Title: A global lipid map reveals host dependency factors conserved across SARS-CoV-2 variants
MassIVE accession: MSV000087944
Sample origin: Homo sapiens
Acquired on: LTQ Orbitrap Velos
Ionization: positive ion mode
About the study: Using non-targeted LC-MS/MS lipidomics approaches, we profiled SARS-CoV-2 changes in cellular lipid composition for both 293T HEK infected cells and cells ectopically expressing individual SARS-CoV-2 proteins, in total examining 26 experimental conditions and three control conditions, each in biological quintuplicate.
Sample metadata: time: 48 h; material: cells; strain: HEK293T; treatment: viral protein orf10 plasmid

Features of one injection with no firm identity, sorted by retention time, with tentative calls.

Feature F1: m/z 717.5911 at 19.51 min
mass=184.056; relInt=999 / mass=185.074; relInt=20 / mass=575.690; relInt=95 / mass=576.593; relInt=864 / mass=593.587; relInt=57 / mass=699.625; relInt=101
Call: The ion is C40H82N2O6P+. A better scan would help confirm this. Some main peaks are unassigned, so the spectrum may be mixed.

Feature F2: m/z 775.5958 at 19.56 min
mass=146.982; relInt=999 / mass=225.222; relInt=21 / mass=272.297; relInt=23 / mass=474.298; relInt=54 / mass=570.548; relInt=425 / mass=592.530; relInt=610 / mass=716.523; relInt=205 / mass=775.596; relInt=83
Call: Tentative composition C42H84N2O8P+. A better scan would help confirm this.
Peak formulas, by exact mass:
  m/z 474.298 C24H45NO6P+
  m/z 570.548 C35H72NO4+
  m/z 592.530 C37H70NO4+
  m/z 716.523 C39H75NO8P+ (C3H9N lost)
  m/z 775.596 C42H84N2O8P+ (precursor)

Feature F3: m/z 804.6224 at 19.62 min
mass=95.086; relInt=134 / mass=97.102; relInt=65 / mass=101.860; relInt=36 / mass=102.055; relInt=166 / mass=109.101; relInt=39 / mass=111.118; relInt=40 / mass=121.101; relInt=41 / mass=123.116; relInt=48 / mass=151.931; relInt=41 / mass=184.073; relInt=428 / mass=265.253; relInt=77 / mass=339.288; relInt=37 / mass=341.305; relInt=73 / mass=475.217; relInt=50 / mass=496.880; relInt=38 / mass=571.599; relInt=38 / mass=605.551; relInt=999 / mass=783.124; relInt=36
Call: Small ions: 102.055 C4H8NO2+, 97.102 C7H13+, 95.086 C7H11+. No confident formula. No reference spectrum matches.

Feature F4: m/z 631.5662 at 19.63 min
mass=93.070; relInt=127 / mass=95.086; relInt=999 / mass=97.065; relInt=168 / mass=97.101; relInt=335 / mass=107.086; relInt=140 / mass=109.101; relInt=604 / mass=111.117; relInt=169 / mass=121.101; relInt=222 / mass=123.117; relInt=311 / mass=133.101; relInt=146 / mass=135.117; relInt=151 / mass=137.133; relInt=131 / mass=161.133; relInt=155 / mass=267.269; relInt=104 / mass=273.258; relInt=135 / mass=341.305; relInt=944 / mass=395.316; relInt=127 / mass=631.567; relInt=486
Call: Ion C41H75O4+, likely [M+H-H2O]+ of C41H76O5; structure open. Likely class: Glycerolipids.
Peak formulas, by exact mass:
  m/z 93.070 C7H9+
  m/z 95.086 C7H11+
  m/z 97.065 C6H9O+
  m/z 97.101 C7H13+
  m/z 107.086 C8H11+
  m/z 109.101 C8H13+
  m/z 111.117 C8H15+
  m/z 121.101 C9H13+
  m/z 123.117 C9H15+
  m/z 133.101 C10H13+
  m/z 135.117 C10H15+
  m/z 137.133 C10H17+
  m/z 161.133 C12H17+
  m/z 267.269 C18H35O+
  m/z 273.258 C20H33+
  m/z 341.305 C21H41O3+
  m/z 395.316 C24H43O4+
  m/z 631.567 C41H75O4+ (precursor)

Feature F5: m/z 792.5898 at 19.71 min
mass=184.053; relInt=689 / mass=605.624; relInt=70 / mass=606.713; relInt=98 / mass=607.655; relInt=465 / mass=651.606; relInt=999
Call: Tentative composition C46H83NO7P+. A better scan would help confirm this.

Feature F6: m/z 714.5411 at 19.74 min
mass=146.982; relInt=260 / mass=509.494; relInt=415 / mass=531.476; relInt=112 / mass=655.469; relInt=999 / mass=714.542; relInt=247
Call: Probably PC O-30:0, C38H78NO7P, as [M+Na]+.
Peak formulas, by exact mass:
  m/z 146.982 C2H5NaO4P+
  m/z 509.494 C33H65O3+
  m/z 531.476 C33H64NaO3+
  m/z 655.469 C35H69NaO7P+ (C3H9N lost)
  m/z 714.542 C38H78NNaO7P+ (precursor)

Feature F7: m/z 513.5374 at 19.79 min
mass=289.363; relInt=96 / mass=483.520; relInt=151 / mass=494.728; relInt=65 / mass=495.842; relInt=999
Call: Likely inorganic or metal-containing ion.

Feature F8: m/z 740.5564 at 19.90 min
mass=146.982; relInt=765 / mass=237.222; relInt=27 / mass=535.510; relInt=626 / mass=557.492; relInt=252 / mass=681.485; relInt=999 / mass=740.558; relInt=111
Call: Tentatively the lipid PC O-32:1 (C40H80NO7P, [M+Na]+).
Peak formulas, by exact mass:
  m/z 146.982 C2H5NaO4P+
  m/z 535.510 C35H67O3+
  m/z 557.492 C35H66NaO3+
  m/z 681.485 C37H71NaO7P+ (C3H9N lost)
  m/z 740.558 C40H80NNaO7P+ (precursor)

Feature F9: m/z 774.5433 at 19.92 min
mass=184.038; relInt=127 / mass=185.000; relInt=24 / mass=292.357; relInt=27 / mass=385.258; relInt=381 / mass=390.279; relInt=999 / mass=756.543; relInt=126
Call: Tentative composition C45H77NO7P+.
Peak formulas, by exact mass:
  m/z 390.279 C27H36NO+

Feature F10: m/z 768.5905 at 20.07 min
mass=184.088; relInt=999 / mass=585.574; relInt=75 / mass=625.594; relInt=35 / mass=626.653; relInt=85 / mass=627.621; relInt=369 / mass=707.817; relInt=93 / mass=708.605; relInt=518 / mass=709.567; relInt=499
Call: Tentative composition C44H83NO7P+. A better scan would help confirm this.

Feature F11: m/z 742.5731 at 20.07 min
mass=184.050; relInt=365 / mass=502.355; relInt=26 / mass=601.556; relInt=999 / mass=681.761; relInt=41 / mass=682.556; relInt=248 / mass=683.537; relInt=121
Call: Tentative composition C42H81NO7P+.
Peak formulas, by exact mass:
  m/z 601.556 C40H73O3+
  m/z 682.556 C40H77NO5P+ (C2H4O2 lost)
  m/z 683.537 C40H76O6P+ (C2H5NO lost)

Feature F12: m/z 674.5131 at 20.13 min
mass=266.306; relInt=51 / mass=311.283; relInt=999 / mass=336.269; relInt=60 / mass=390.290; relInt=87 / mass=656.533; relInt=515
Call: Tentative composition C37H73NO7P+. Likely class: Glycerophospholipids. A better scan would help confirm this.
Peak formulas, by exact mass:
  m/z 336.269 C24H34N+

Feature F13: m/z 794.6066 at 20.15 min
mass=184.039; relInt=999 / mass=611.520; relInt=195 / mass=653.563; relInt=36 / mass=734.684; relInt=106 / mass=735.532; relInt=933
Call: Tentatively the lipid PC 38:3 (C46H86NO8P, [M+H-H2O]+). A better scan would help confirm this.
Peak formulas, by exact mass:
  m/z 184.039 C11H6NO2+
  m/z 611.520 C44H67O+
  m/z 735.532 C43H76O7P+ (C3H9N lost)

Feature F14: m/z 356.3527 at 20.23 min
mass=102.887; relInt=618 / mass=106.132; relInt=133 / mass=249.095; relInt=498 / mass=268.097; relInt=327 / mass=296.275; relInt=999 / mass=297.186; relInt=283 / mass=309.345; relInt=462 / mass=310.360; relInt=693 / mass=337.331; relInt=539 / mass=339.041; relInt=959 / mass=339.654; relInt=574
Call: Tentative composition C22H46NO2+. Some main peaks are unassigned, so the spectrum may be mixed.

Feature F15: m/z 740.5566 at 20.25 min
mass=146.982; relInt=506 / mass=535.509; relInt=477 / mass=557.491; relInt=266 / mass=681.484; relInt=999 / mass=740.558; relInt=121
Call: Tentatively the lipid PC O-32:1 (C40H80NO7P, [M+Na]+).
Peak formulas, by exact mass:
  m/z 146.982 C2H5NaO4P+
  m/z 535.509 C35H67O3+
  m/z 557.491 C35H66NaO3+
  m/z 681.484 C37H71NaO7P+ (C3H9N lost)
  m/z 740.558 C40H80NNaO7P+ (precursor)
